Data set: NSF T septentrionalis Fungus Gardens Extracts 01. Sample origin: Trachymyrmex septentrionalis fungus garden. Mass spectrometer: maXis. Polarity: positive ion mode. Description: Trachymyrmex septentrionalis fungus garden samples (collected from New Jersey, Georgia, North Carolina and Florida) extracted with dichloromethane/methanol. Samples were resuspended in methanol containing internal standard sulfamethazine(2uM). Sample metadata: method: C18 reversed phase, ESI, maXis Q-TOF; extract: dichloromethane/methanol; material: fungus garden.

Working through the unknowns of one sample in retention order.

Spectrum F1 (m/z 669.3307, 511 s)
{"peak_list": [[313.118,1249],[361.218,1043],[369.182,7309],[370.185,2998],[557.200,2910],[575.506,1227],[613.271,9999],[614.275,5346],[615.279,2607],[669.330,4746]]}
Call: Best ion formula, uncertain: C34H55O9P2+. This ion alone may not settle the call. Estimated probability 0.68.
Peak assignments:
- 369.182 = C19H30O5P+
- 613.271 = C30H47O9P2+ loss of C4H8
- 614.275 = C30H48O9P2+•
- 669.330 = precursor

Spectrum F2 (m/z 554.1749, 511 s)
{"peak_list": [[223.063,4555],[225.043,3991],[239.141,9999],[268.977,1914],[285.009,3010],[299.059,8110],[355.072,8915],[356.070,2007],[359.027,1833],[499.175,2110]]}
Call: Reads as siloxane background ion. This scan alone may not settle the call. Estimated probability 0.91.

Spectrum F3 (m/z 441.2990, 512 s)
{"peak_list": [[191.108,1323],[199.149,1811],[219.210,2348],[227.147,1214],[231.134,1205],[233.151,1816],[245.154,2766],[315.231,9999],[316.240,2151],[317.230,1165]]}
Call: Likely formula C28H40O4 ([M+H]+, ion C28H41O4+). This scan alone may not settle the call. Estimated probability 0.76.
Peak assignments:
- 199.149 = C15H19+
- 219.210 = C16H27+
- 245.154 = C16H21O2+
- 315.231 = C21H31O2+
- 316.240 = C21H32O2+•
Possible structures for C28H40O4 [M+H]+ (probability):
- 0.30 Jiangxienone, CC(C)C(C)C=CC(C)C1CCC2C(=CC(=O)OC3(C)CCC=CC3=O)C(=O)CCC21C
- 0.70 something else

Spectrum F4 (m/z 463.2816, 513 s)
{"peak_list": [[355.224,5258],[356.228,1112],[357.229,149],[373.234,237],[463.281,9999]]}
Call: Likely formula C28H40O4 ([M+Na]+, ion C28H40NaO4+). Estimated probability 0.76.
Peak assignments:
- 355.224 = C21H32NaO3+
- 373.234 = C21H34NaO4+ loss of C7H6
- 463.281 = precursor
Possible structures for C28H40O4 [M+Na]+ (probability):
- 0.48 Jiangxienone, CC(C)C(C)C=CC(C)C1CCC2C(=CC(=O)OC3(C)CCC=CC3=O)C(=O)CCC21C
- 0.52 something else

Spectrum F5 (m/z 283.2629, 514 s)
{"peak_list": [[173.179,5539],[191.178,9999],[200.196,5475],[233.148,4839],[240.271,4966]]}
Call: Best ion formula, uncertain: C18H35O2+. Much of the strong signal is not assigned to this ion.

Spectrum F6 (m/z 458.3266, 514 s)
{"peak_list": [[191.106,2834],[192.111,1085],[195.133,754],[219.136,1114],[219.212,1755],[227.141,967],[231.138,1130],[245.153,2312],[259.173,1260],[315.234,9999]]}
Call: Best ion formula, uncertain: C28H44NO4+.

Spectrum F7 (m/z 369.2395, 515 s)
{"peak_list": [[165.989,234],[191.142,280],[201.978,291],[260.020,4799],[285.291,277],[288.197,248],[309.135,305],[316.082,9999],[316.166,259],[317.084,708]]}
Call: Best ion formula, uncertain: C22H34NaO3+. This ion alone may not settle the call. Much of the strong signal is not assigned to this ion.

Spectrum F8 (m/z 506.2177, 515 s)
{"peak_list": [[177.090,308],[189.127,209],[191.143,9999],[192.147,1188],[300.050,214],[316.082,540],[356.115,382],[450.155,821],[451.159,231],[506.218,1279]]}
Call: Best ion formula, uncertain: C30H36NO2S2+. Estimated probability 0.58.
Peak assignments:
- 191.143 = C13H19O+
- 316.082 = C17H18NOS2+
- 450.155 = C26H28NO2S2+ loss of C4H8
- 506.218 = precursor

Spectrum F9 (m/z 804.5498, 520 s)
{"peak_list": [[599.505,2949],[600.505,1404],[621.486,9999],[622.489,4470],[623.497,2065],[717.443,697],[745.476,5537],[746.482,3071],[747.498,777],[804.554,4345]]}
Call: A weak lead: PC 36:4, C44H80NO8P, [M+Na]+. Estimated probability 0.54.
Peak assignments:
- 599.505 = C39H67O4+
- 717.443 = C39H67NaO8P+ loss of C5H13N
- 745.476 = C41H71NaO8P+ loss of C3H9N
- 746.482 = C41H72NaO8P+•
- 804.554 = precursor

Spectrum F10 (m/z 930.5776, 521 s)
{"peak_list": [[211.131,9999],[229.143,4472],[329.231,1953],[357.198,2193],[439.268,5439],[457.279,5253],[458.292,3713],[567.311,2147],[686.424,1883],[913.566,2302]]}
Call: Best ion formula, uncertain: C48H84NO16+. This scan alone may not settle the call. Estimated probability 0.82.
Peak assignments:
- 229.143 = C12H21O4+
- 329.231 = C18H33O5+
- 439.268 = C24H39O7+
- 457.279 = C24H41O8+
- 458.292 = C27H40NO5+
- 686.424 = C36H62O12+•

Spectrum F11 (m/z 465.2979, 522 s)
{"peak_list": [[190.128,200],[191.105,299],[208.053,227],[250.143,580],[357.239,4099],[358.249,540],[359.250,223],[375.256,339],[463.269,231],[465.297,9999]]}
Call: Best ion formula, uncertain: C28H42NaO4+. This ion alone may not settle the call. Estimated probability 0.73.
Peak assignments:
- 191.105 = C10H16NaO2+
- 357.239 = C21H34NaO3+
- 358.249 = C23H34O3+•
- 465.297 = precursor

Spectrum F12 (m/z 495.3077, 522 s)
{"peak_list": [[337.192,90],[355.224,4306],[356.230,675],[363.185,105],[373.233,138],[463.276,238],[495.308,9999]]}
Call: Best ion formula, uncertain: C29H44NaO5+. This ion alone may not settle the call. Estimated probability 0.60.
Peak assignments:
- 355.224 = C21H32NaO3+
- 495.308 = precursor

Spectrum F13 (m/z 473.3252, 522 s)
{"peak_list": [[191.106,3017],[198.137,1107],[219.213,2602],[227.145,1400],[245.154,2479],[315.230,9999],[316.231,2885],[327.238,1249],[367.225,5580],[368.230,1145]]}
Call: Best ion formula, uncertain: C29H45O5+.

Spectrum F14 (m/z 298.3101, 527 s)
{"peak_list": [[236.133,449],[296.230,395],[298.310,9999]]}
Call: Composition C19H40NO+; not identified further. This scan alone may not settle the call.

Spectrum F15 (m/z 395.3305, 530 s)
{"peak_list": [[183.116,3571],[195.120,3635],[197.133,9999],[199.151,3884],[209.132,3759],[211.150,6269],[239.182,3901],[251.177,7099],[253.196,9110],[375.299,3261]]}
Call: Composition C28H43O+; not identified further. This scan alone may not settle the call.

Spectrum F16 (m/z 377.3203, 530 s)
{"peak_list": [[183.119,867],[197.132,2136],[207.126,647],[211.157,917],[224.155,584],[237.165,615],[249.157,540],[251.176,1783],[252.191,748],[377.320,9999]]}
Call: Best ion formula, uncertain: C28H41+.

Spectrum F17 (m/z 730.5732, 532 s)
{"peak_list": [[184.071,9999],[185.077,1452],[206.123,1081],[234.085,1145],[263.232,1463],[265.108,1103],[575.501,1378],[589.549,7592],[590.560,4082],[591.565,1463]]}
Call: Composition C41H81NO7P+; not identified further.

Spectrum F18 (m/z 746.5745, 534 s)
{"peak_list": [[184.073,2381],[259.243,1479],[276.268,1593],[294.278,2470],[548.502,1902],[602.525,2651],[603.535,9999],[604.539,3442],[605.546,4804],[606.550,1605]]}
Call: A weak lead: HexCer 35:1;O4, C41H79NO10, [M+H]+. This scan alone may not settle the call. Estimated probability 0.67.
Peak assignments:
- 184.073 = C9H12O4+•
- 259.243 = C19H31+
- 276.268 = C19H34N+
- 294.278 = C19H36NO+
- 548.502 = C35H66NO3+
- 602.525 = C39H70O4+•
- 603.535 = C39H71O4+

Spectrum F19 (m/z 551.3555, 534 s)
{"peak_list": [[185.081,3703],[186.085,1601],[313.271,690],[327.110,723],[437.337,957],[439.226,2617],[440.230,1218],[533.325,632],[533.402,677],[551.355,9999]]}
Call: Best ion formula, uncertain: C29H52NaO8+. This scan alone may not settle the call.

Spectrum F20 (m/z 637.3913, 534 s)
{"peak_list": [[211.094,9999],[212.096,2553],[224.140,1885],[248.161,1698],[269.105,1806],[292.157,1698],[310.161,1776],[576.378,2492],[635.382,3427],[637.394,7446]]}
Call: Best ion formula, uncertain: C35H57O10+. This scan alone may not settle the call. Much of the strong signal is not assigned to this ion.

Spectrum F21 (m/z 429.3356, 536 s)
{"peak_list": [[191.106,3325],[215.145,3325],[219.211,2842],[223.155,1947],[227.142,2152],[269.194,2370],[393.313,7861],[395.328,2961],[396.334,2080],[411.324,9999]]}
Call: Composition C28H45O3+; not identified further. Much of the strong signal is not assigned to this ion.

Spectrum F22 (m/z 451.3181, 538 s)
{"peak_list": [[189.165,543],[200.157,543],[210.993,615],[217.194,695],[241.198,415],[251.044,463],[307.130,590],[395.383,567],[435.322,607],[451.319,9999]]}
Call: Composition C28H44NaO3+; not identified further. This ion alone may not settle the call.

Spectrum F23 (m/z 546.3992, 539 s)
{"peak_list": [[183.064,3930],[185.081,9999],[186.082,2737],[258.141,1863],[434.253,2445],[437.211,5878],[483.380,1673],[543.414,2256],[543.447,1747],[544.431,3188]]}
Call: Best ion formula, uncertain: C29H56NO8+. This ion alone may not settle the call.

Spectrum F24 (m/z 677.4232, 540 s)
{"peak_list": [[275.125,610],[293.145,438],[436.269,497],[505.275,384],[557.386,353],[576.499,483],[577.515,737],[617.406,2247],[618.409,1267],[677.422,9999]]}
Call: Best ion formula, uncertain: C36H62NaO10+. This scan alone may not settle the call.

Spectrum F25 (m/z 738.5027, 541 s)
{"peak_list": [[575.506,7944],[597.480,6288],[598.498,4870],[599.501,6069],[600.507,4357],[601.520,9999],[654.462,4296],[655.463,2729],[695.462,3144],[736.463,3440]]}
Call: Best ion formula, uncertain: C41H73NO8P+. Likely class: Glycerophospholipids. This scan alone may not settle the call. Estimated probability 0.86.
Peak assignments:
- 575.506 = C40H65NO+•
- 598.498 = C35H69NO4P+
- 599.501 = C39H67O4+
- 601.520 = C39H69O4+
- 695.462 = C39H68O8P+ loss of C2H5N

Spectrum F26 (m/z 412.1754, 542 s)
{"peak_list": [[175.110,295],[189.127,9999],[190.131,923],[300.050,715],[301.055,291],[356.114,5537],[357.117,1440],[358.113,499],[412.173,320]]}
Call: Reads as metal adduct ion. Estimated probability 0.54.

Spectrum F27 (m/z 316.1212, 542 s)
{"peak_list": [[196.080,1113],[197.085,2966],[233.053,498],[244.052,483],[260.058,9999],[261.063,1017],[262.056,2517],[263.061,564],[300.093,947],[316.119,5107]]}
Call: Likely Bumetrizole, Cc1cc(-n2nc3ccc(Cl)cc3n2)c(O)c(C(C)(C)C)c1 (C17H18ClN3O, [M+H]+). This scan alone may not settle the call. Estimated probability 0.88.
Peak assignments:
- 197.085 = C10H14ClN2+
- 244.052 = C14H11ClNO+ loss of C3H8N2
- 260.058 = C13H11ClN3O+ (*c1cc(C)cc(-n2nc3ccc(Cl)cc3n2)c1O)
- 316.119 = precursor
Possible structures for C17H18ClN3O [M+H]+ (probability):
- 0.88 Bumetrizole, Cc1cc(-n2nc3ccc(Cl)cc3n2)c(O)c(C(C)(C)C)c1
- 0.12 something else

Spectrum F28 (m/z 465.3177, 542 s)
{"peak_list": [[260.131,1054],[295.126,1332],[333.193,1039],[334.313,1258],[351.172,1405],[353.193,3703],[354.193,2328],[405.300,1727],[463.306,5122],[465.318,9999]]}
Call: Best ion formula, uncertain: C25H46NaO6+. This scan alone may not settle the call.

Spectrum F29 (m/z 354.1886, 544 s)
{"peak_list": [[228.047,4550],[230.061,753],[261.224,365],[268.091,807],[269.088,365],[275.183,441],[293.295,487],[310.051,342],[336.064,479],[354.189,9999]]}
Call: Tentative formulas, best first: C22H28NOS+ (score 0.61, explains 45%). If right, neutral C22H27NOS, [M+H]+. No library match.

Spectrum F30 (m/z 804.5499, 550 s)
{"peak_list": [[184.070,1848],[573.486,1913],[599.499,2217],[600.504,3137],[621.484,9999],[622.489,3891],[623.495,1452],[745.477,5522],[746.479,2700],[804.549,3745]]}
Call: A weak lead: PC 36:4, C44H80NO8P, [M+Na]+. Estimated probability 0.52.
Peak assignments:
- 599.499 = C37H68NaO4+
- 745.477 = C41H71NaO8P+ loss of C3H9N
- 804.549 = precursor

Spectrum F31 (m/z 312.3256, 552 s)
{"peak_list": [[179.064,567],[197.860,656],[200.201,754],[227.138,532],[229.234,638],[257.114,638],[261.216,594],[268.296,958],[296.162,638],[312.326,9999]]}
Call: Best ion formula, uncertain: C20H42NO+. This scan alone may not settle the call.

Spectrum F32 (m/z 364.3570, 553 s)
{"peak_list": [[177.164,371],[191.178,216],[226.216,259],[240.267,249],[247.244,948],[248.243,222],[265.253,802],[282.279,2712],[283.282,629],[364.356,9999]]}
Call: Likely formula C24H45NO ([M+H]+, ion C24H46NO+). This scan alone may not settle the call. Estimated probability 0.73.
Peak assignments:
- 177.164 = C13H21+
- 226.216 = C14H28NO+
- 265.253 = C18H33O+ loss of C6H13N
- 282.279 = C18H36NO+ loss of C6H10
- 364.356 = precursor

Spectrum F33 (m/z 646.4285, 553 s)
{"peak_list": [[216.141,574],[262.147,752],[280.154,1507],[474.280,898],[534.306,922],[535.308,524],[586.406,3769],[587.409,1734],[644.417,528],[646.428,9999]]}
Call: Best ion formula, uncertain: C35H61NNaO8+. Estimated probability 0.69.
Peak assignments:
- 280.154 = C15H22NO4+
- 474.280 = C25H41NNaO6+
- 586.406 = C33H57NNaO6+ loss of C2H4O2
- 646.428 = precursor

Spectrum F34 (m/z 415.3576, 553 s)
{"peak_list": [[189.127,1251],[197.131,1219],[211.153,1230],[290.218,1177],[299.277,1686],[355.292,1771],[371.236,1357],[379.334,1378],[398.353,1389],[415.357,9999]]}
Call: Composition C28H47O2+; not identified further. This scan alone may not settle the call.
